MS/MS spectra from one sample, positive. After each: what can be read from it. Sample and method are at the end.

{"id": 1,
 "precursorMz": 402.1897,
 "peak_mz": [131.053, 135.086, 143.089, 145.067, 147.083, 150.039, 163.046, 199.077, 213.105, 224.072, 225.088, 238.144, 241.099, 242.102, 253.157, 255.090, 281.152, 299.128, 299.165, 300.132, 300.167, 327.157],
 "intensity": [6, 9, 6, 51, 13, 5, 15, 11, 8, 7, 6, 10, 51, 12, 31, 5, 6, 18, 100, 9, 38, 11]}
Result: Ion formula probably C22H28NO6+. This scan alone may not settle the call. Elutes at 4.1 min.

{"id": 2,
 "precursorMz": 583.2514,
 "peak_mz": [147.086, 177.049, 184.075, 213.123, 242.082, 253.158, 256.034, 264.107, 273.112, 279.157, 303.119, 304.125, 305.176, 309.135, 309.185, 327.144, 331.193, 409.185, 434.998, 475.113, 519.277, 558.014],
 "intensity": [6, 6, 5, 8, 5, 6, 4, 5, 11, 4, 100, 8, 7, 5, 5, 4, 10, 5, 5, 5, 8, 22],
 "assignment": ["", "", "", "", "", "C16H22NaO+", "", "", "", "C14H24NaO4+", "C24H15+", "", "", "", "", "", "C20H27O4+", "", "", "", "", ""]}
Result: Likely formula C15H20O5 ([2M+Na]+, ion C30H40NaO10+). This ion alone may not settle the call. Elutes at 4.2 min.

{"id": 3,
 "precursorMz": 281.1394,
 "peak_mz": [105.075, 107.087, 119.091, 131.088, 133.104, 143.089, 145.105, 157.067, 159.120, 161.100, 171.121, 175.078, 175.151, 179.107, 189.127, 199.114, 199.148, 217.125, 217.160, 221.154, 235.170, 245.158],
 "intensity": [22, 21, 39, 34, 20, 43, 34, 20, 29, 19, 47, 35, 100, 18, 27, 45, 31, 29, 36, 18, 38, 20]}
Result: Ion formula probably C15H21O5+. This scan alone may not settle the call. Much of the strong signal is not assigned to this ion. Elutes at 4.2 min.

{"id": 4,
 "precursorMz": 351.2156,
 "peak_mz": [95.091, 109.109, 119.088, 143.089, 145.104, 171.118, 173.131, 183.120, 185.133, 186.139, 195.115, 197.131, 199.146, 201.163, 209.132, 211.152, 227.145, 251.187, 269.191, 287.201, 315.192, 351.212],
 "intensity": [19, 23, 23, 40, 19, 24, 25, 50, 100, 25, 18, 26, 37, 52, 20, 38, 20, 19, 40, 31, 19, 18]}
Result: Composition C20H31O5+; not identified further. This scan alone may not settle the call. Much of the strong signal is not assigned to this ion. Elutes at 4.2 min.

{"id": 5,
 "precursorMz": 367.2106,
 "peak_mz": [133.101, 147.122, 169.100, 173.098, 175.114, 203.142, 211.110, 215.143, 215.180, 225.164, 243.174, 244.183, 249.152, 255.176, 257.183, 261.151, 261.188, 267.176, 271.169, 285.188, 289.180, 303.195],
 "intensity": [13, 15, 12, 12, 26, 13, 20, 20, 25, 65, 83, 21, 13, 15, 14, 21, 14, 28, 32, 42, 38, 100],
 "assignment": ["C10H13+", "", "", "C12H13O+", "C12H15O+", "", "", "C15H19O+", "C16H23+", "C17H21+", "", "C17H24O+•", "", "C18H23O+", "", "C16H21O3+", "C17H25O2+", "C19H23O+", "C18H23O2+", "C19H25O2+", "C18H25O3+", "C19H27O3+"]}
Result: Likely formula C20H30O6 ([M+H]+, ion C20H31O6+). Elutes at 4.3 min.

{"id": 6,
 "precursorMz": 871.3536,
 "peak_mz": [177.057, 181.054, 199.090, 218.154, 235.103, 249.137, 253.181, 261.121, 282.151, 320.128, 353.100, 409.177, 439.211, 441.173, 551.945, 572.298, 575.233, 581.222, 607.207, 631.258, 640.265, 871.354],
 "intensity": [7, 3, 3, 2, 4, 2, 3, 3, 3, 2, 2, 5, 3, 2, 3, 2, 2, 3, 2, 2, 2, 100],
 "assignment": ["C13H7N+•", "C12H7NO+•", "", "C12H21NNaO+", "C5H16N4NaO5+", "", "C15H25O3+", "", "C18H20NO2+", "", "", "", "", "", "", "", "", "", "", "", "", "C47H52N4NaO11+ (precursor)"]}
Result: Likely formula C47H52N4O11 ([M+Na]+, ion C47H52N4NaO11+). This ion alone may not settle the call. Elutes at 4.3 min.

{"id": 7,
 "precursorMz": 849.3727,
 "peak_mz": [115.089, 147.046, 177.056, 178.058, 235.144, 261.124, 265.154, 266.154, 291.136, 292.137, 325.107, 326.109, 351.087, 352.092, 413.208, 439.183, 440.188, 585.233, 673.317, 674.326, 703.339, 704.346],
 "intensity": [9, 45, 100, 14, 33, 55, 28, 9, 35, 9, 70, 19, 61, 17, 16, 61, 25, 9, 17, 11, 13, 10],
 "assignment": ["", "", "C10H9O3+", "", "C13H19N2O2+", "C14H17N2O3+", "", "", "C15H19N2O4+", "", "", "", "", "", "", "", "", "", "", "", "", ""]}
Result: Likely formula C47H52N4O11 ([M+H]+, ion C47H53N4O11+). Elutes at 4.3 min.

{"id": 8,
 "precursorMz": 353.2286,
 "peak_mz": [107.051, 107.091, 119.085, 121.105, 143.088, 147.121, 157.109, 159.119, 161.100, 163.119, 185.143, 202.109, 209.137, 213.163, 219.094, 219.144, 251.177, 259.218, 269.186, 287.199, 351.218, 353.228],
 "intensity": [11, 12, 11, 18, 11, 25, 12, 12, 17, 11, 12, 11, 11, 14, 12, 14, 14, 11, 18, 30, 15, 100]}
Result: Low-mass fragments fit 157.109 C6H13N4O+, 107.051 C7H7O+. Elutes at 4.4 min.

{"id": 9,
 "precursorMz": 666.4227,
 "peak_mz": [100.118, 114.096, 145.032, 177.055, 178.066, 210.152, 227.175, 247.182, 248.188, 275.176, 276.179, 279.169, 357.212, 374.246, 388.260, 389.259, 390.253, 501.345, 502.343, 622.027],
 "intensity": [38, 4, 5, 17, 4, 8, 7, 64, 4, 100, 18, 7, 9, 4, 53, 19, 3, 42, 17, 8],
 "assignment": ["", "", "", "C10H9O3+", "C13H8N+", "", "", "C15H23N2O+", "", "C16H23N2O2+", "", "C10H23N4O5+", "", "", "", "C26H33N2O+", "", "C28H45N4O4+", "", ""]}
Result: Likely formula C37H55N5O6 ([M+H]+, ion C37H56N5O6+). Elutes at 4.5 min.

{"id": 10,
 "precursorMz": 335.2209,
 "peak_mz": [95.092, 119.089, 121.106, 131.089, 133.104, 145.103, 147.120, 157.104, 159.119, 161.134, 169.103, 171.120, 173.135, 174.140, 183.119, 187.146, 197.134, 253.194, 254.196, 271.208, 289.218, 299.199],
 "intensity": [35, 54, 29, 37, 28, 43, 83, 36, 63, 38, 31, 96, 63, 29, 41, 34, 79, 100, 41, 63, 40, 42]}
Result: Composition C20H31O4+; not identified further. This ion alone may not settle the call. Much of the strong signal is not assigned to this ion. Elutes at 4.5 min.

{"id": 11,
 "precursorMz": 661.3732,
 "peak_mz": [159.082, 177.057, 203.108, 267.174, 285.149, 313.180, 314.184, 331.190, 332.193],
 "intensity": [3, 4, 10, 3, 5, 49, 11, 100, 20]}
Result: Ion formula probably C40H53O8+. This ion alone may not settle the call. Elutes at 4.5 min.

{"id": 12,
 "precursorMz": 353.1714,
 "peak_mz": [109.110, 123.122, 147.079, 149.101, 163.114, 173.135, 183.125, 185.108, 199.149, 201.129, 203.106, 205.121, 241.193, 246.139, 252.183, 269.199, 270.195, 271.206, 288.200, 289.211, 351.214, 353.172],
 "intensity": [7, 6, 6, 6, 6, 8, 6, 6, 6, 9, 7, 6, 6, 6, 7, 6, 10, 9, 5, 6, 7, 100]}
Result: Ion formula probably C20H26NaO4+. Elutes at 4.6 min.

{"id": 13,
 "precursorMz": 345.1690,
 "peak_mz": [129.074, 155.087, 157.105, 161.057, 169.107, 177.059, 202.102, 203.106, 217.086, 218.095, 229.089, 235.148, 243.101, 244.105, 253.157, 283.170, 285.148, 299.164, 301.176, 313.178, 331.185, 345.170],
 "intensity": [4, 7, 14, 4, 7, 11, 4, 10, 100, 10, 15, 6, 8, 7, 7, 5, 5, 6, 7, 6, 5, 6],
 "assignment": ["", "C12H11+", "", "", "", "", "", "", "C13H13O3+", "", "", "C18H19+", "C15H15O3+", "", "", "C19H23O2+", "C18H21O3+", "C19H23O3+", "", "", "", "C20H25O5+ (precursor)"]}
Result: Likely formula C20H24O5 ([M+H]+, ion C20H25O5+). This scan alone may not settle the call. Elutes at 4.6 min.

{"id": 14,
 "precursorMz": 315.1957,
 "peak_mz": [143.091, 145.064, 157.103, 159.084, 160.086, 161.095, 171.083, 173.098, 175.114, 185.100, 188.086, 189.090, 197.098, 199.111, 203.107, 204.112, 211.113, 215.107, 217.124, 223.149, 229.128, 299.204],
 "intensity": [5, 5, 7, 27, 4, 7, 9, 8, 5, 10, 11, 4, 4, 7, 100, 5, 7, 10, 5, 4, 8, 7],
 "assignment": ["", "C10H9O+", "C12H13+", "", "", "", "", "C12H13O+", "", "", "", "", "C14H13O+", "", "C13H15O2+", "", "C15H15O+", "C14H15O2+", "C14H17O2+", "C17H19+", "", ""]}
Result: Likely formula C20H26O3 ([M+H]+, ion C20H27O3+). Elutes at 4.6 min.
Candidates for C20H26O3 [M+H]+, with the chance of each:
  Hypargenin c, CC(C)c1cc2c(cc1O)C1(C)CCCC(C)(C)C1C(=O)C2=O: 0.08
  Mandarone A, CC(C)c1cc2c(cc1O)C1(C)CCC(=O)C(C)(C)C1CC2=O: 0.04
  COc1cc2c(cc1C(C)=O)CCC1C(C)(C)C(=O)CCC21C: 0.03
  none of these: 0.85

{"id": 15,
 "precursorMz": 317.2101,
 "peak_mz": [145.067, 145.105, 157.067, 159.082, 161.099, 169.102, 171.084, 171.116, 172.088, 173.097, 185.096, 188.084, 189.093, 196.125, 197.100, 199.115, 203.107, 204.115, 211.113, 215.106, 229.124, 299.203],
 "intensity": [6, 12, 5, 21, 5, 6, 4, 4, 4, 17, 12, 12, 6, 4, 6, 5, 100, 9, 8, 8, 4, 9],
 "assignment": ["C10H9O+", "", "", "C11H11O+", "", "C13H13+", "", "", "", "C12H13O+", "", "C12H12O2+•", "C12H13O2+", "", "", "", "C13H15O2+", "", "", "", "C15H17O2+", "C20H27O2+"]}
Result: Likely formula C20H28O3 ([M+H]+, ion C20H29O3+). Elutes at 4.6 min.

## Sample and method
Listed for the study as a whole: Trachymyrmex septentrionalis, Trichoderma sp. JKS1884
MS platform: maXis
Study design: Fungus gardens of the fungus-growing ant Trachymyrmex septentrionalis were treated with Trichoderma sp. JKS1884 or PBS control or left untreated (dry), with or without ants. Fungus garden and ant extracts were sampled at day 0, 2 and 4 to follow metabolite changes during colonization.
This injection: treatment: PBS control; extract: dichloromethane:methanol 2:1; material: fungus garden; time: day 0
Title: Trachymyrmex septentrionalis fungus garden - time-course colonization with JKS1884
Keywords: Fungal garden, Ants, Trachymyrmex septentrionalis, Fungus-growing ants, Trichoderma sp.
MassIVE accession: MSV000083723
